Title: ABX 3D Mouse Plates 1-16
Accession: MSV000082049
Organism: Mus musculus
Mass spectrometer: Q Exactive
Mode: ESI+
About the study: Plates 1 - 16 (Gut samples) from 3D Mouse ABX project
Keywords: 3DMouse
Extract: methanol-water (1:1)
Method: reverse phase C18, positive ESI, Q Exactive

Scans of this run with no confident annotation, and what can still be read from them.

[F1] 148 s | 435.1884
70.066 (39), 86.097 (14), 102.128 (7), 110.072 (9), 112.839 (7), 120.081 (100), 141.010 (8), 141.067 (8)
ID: Low-mass fragments fit 120.081 C8H10N+, 110.072 C5H8N3+, 102.128 C6H16N+, 86.097 C5H12N+, 70.066 C4H8N+. Commonly read as 120.081 (phenylalanine immonium), 70.066 (proline immonium), though other structures fit.

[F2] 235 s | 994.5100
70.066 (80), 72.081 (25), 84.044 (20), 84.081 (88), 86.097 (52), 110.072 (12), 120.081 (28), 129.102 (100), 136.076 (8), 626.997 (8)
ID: Low-mass fragments fit 136.076 C8H10NO+, 129.102 C6H13N2O+, 120.081 C8H10N+, 86.097 C5H12N+, 84.081 C5H10N+, 84.044 C4H6NO+, 72.081 C4H10N+, 70.066 C4H8N+. Commonly read as 120.081 (phenylalanine immonium), 86.097 (leucine or isoleucine immonium), 84.081 (lysine or pipecolate immonium), though other structures fit.

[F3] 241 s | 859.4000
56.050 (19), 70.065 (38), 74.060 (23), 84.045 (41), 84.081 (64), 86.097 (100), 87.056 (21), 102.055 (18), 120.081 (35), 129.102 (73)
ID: Low-mass fragments fit 129.102 C6H13N2O+, 120.081 C8H10N+, 102.055 C4H8NO2+, 87.056 C3H7N2O+, 86.097 C5H12N+, 84.081 C5H10N+, 84.045 C4H6NO+, 74.060 C3H8NO+, 70.065 C4H8N+, 56.050 C3H6N+. Commonly read as 120.081 (phenylalanine immonium), 86.097 (leucine or isoleucine immonium), 84.081 (lysine or pipecolate immonium), though other structures fit.

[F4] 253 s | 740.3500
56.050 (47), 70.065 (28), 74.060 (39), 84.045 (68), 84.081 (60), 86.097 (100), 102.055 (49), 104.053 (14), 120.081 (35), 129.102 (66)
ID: Low-mass fragments fit 129.102 C6H13N2O+, 120.081 C8H10N+, 102.055 C4H8NO2+, 86.097 C5H12N+, 84.081 C5H10N+, 84.045 C4H6NO+, 74.060 C3H8NO+, 70.065 C4H8N+, 56.050 C3H6N+. Commonly read as 120.081 (phenylalanine immonium), 86.097 (leucine or isoleucine immonium), 84.081 (lysine or pipecolate immonium), though other structures fit.

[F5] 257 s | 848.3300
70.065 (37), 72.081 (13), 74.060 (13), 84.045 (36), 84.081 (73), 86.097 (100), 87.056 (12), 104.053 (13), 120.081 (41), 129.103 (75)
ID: Low-mass fragments fit 129.103 C6H13N2O+, 120.081 C8H10N+, 87.056 C3H7N2O+, 86.097 C5H12N+, 84.081 C5H10N+, 84.045 C4H6NO+, 74.060 C3H8NO+, 72.081 C4H10N+, 70.065 C4H8N+. Commonly read as 120.081 (phenylalanine immonium), 86.097 (leucine or isoleucine immonium), 84.081 (lysine or pipecolate immonium), though other structures fit.

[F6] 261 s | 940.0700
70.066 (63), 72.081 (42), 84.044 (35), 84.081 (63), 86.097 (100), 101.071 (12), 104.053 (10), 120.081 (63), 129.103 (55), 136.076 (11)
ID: Low-mass fragments fit 136.076 C8H10NO+, 129.103 C6H13N2O+, 120.081 C8H10N+, 101.071 C4H9N2O+, 86.097 C5H12N+, 84.081 C5H10N+, 84.044 C4H6NO+, 72.081 C4H10N+, 70.066 C4H8N+. Commonly read as 120.081 (phenylalanine immonium), 86.097 (leucine or isoleucine immonium), 84.081 (lysine or pipecolate immonium), though other structures fit.

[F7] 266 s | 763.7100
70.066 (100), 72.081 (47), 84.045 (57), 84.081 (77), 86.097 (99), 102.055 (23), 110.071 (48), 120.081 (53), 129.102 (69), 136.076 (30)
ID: Low-mass fragments fit 136.076 C8H10NO+, 129.102 C6H13N2O+, 120.081 C8H10N+, 110.071 C5H8N3+, 102.055 C4H8NO2+, 86.097 C5H12N+, 84.081 C5H10N+, 84.045 C4H6NO+, 72.081 C4H10N+, 70.066 C4H8N+. Commonly read as 136.076 (tyrosine immonium), 120.081 (phenylalanine immonium), 110.071 (histidine immonium), though other structures fit.

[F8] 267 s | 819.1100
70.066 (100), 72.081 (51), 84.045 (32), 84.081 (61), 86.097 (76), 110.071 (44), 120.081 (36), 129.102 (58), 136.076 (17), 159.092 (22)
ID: Low-mass fragments fit 159.092 C10H11N2+, 136.076 C8H10NO+, 129.102 C6H13N2O+, 120.081 C8H10N+, 110.071 C5H8N3+, 86.097 C5H12N+, 84.081 C5H10N+, 84.045 C4H6NO+, 72.081 C4H10N+, 70.066 C4H8N+. Commonly read as 159.092 (tryptophan immonium), 136.076 (tyrosine immonium), 120.081 (phenylalanine immonium), though other structures fit.
